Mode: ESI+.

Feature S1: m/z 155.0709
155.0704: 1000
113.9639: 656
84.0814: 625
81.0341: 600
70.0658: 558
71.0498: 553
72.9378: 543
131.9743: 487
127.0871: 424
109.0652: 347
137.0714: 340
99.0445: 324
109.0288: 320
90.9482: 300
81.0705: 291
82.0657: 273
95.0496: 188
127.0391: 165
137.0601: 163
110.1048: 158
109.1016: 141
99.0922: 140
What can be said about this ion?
Neutral losses: CH2O2 to 109.0652, C2H6O to 109.0288, C2H4O2 to 95.0496, C2H2O3 to 81.0705. Low-mass fragments fit 137.0601 C8H9O2+, 127.0391 C6H7O3+, 109.0652 C7H9O+, 109.0288 C6H5O2+, 99.0445 C5H7O2+, 95.0496 C6H7O+, 82.0657 C5H8N+, 81.0705 C6H9+, 81.0341 C5H5O+. tR 328 s.

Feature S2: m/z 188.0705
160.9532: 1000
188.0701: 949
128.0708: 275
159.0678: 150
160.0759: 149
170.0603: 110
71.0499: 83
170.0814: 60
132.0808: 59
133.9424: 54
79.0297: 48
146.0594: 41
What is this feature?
The ion is C11H10NO2+. tR 331 s.

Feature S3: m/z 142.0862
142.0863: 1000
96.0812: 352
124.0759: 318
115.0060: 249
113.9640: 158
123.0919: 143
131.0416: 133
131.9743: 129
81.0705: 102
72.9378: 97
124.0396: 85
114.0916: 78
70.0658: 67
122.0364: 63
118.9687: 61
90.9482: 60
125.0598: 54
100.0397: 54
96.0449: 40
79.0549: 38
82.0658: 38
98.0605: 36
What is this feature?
The ion is C7H12NO2+. A better scan would help confirm this. tR 319 s.

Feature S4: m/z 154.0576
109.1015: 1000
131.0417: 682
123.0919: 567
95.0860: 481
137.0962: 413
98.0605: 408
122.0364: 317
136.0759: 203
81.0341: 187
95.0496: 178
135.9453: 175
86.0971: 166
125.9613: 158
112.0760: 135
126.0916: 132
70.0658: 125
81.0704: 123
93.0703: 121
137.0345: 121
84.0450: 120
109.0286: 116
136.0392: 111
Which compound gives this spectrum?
Low-mass fragments fit 93.0703 C7H9+, 84.0450 C4H6NO+, 81.0704 C6H9+. tR 321 s.

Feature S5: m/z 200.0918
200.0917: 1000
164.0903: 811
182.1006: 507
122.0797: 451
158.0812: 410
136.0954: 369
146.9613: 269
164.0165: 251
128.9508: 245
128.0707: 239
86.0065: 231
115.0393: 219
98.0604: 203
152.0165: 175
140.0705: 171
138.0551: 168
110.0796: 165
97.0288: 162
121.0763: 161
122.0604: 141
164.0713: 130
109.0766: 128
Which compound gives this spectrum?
The ion is C9H14NO4+. Another ion of the same compound would help confirm this. tR 325 s.

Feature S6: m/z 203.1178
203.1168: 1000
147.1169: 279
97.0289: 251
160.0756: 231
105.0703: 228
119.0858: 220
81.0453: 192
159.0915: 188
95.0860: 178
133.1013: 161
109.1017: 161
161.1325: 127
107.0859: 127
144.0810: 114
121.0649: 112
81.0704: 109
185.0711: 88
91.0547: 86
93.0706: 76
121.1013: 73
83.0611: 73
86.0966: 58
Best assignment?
Tentative composition C12H15N2O+. tR 334 s.
Annotated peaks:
  81.0453 C4H5N2+
  81.0704 C6H9+
  83.0611 C4H7N2+
  91.0547 C7H7+
  93.0706 C7H9+
  95.0860 C7H11+
  105.0703 C8H9+
  107.0859 C8H11+
  109.1017 C8H13+
  119.0858 C9H11+
  121.0649 C8H9O+
  121.1013 C9H13+
  133.1013 C10H13+
  144.0810 C10H10N+
  147.1169 C11H15+
  159.0915 C10H11N2+
  160.0756 C10H10NO+
  203.1168 precursor

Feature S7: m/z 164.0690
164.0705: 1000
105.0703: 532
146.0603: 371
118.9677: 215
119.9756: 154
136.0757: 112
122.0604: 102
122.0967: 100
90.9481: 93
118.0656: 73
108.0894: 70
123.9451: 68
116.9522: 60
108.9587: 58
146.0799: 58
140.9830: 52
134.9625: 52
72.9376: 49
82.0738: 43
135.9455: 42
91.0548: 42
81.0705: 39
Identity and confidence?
Low-mass fragments fit 136.0757 C8H10NO+, 122.0604 C7H8NO+, 105.0703 C8H9+, 81.0705 C6H9+. tR 322 s.

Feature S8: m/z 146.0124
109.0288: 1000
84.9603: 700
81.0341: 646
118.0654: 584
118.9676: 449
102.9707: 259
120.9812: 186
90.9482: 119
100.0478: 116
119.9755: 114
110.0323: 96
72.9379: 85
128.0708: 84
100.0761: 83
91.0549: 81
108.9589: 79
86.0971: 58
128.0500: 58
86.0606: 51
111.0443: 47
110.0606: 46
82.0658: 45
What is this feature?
Low-mass fragments fit 81.0341 C5H5O+. tR 311 s.

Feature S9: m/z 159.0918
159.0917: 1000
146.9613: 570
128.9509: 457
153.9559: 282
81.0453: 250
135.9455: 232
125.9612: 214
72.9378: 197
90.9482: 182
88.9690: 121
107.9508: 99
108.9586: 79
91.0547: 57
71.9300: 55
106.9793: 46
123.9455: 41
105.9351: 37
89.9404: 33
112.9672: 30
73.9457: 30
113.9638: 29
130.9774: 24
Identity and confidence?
Likely formula C10H10N2 ([M+H]+, ion C10H11N2+). Much of the strong signal is not assigned to this ion. tR 321 s.

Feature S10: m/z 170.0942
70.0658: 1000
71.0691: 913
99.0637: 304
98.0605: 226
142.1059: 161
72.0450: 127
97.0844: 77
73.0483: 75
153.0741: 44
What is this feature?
Low-mass fragments fit 98.0605 C5H8NO+, 72.0450 C3H6NO+, 70.0658 C4H8N+. tR 314 s.

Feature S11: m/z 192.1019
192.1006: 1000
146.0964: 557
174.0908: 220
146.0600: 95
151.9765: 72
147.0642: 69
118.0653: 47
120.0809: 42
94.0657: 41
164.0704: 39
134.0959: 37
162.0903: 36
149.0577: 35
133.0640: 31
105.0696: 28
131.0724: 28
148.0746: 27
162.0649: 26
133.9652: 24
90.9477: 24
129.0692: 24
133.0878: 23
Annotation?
Neutral losses: H2O to 174.0908, CH2O2 to 146.0964, C2H6O to 146.0600. Candidate ion formulas, none certain: C11H14NO2+ (43% of fragment height). If right, neutral C11H13NO2, [M+H]+. If C11H14NO2+: main product ions: 174.0908 C11H12NO+, 164.0704 C9H10NO2+, 146.0964 C10H12N+, 146.0600 C9H8NO+, 134.0959 C9H12N+, 129.0692 C10H9+, 120.0809 C8H10N+, 118.0653 C8H8N+, 105.0696 C8H9+, 94.0657 C6H8N+. tR 318 s.

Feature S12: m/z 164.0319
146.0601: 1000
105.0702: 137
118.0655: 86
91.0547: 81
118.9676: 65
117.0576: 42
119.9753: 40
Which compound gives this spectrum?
The ion is C6H7NNaO3+. Another ion of the same compound would help confirm this. tR 329 s.

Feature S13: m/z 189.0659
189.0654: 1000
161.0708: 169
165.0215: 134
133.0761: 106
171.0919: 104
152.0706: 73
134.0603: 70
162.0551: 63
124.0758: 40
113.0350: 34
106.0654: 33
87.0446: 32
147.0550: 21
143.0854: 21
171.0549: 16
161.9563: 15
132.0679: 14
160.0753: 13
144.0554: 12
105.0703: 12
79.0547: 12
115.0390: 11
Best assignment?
Likely formula C10H8N2O2 ([M+H]+, ion C10H9N2O2+). tR 321 s.
Annotated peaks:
  79.0547 C6H7+
  105.0703 C8H9+
  106.0654 C7H8N+
  113.0350 C4H5N2O2+
  133.0761 C8H9N2+
  134.0603 C8H8NO+
  147.0550 C8H7N2O+
  161.0708 C9H9N2O+
  162.0551 C9H8NO2+
  171.0549 C10H7N2O+
  189.0654 precursor

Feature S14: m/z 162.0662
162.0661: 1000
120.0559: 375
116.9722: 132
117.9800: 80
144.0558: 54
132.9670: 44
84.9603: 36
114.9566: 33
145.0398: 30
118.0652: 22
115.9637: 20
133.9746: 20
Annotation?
Likely formula C8H7N3O ([M+H]+, ion C8H8N3O+). tR 319 s.
Annotated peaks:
  120.0559 C6H6N3+
  144.0558 C8H6N3+
  145.0398 C8H5N2O+
  162.0661 precursor

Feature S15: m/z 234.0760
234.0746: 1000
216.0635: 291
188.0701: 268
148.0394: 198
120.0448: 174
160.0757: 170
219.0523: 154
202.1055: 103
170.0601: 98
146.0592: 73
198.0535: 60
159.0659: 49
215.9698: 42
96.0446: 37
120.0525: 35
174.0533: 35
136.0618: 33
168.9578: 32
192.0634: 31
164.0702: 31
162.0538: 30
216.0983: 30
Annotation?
Neutral losses: CH2O2 to 188.0701, CH2O2 + H2O to 170.0601, C2H2O3 to 160.0757. Low-mass fragments fit 159.0659 C7H11O4+, 96.0446 C5H6NO+. tR 334 s.

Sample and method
Acquired on: Q Exactive
Study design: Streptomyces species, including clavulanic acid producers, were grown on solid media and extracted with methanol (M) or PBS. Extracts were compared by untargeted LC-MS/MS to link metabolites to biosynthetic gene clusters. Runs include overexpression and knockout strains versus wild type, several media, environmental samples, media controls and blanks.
Run type: medium control
Extract: methanol
Medium: YMS
Dataset: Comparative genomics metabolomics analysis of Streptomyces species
